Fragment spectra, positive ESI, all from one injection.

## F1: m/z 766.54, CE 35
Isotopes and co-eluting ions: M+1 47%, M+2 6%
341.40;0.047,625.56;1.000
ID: Tentative composition C43H77NO8P+. This scan alone may not settle the call. tR 5184 s.

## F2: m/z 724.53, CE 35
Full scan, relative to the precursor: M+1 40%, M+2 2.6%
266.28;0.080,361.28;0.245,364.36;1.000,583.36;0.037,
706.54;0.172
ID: Tentative composition C41H75NO7P+. tR 5191 s.

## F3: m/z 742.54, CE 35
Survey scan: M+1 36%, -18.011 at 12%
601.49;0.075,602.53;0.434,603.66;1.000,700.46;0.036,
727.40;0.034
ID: Tentative composition C41H77NO8P+. tR 5182 s.

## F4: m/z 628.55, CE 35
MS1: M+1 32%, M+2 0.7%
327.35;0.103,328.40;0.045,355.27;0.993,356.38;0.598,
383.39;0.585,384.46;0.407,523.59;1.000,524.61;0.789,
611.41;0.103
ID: Tentative composition C37H74NO6+. This scan alone may not settle the call. tR 5188 s.

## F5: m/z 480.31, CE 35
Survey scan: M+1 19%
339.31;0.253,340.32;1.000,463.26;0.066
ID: Tentatively the lipid LPE 18:1 (C23H46NO7P, [M+H]+). This scan alone may not settle the call. Estimated probability 0.67. tR 5186 s.

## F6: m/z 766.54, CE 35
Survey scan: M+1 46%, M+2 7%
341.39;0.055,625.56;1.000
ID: Tentative composition C43H77NO8P+. This scan alone may not settle the call. Estimated probability 0.86. tR 5181 s.

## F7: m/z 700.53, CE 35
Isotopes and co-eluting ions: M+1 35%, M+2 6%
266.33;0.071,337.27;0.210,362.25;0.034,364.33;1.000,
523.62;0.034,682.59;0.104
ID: Tentative composition C39H75NO7P+. Estimated probability 0.55. tR 5173 s.

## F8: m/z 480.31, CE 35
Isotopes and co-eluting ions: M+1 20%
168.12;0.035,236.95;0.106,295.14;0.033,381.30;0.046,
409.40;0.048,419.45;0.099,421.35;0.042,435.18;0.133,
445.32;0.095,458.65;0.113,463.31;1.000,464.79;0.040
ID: Tentative composition C23H47NO7P+. This scan alone may not settle the call. tR 5188 s.

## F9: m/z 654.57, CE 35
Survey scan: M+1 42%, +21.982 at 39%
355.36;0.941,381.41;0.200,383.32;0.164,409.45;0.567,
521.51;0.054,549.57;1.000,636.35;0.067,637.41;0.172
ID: Tentative composition C39H76NO6+. tR 5178 s.

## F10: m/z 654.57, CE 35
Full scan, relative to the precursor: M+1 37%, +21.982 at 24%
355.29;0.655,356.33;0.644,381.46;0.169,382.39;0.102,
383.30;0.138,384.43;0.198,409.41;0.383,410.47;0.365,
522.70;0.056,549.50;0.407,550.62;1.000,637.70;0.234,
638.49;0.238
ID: Tentative composition C39H76NO6+. tR 5196 s.

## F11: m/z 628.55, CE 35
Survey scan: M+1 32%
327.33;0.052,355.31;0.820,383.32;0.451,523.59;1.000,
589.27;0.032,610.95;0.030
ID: Tentative composition C37H74NO6+. tR 5173 s.

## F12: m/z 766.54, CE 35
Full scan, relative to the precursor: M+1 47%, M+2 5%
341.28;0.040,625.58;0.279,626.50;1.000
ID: Tentative composition C43H77NO8P+. This scan alone may not settle the call. tR 5192 s.

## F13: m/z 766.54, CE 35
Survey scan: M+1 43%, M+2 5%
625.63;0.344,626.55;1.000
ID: Tentative composition C43H77NO8P+. This scan alone may not settle the call. Estimated probability 0.86. tR 5194 s.

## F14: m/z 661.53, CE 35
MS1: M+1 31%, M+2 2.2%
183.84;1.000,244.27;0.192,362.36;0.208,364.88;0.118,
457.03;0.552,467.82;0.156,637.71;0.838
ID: Likely inorganic or metal-containing ion. Estimated probability 0.65. tR 5188 s.

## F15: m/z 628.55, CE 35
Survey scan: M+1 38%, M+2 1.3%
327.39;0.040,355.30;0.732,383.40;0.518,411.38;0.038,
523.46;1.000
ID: Tentative composition C37H74NO6+. This scan alone may not settle the call. tR 5197 s.

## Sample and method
Listed for the study as a whole: food metagenome, blank sample
MS platform: LTQ-FT (Thermo Fisher Scientific)
Run details: organism: food metagenome; food: Cheeses (processed)
Project: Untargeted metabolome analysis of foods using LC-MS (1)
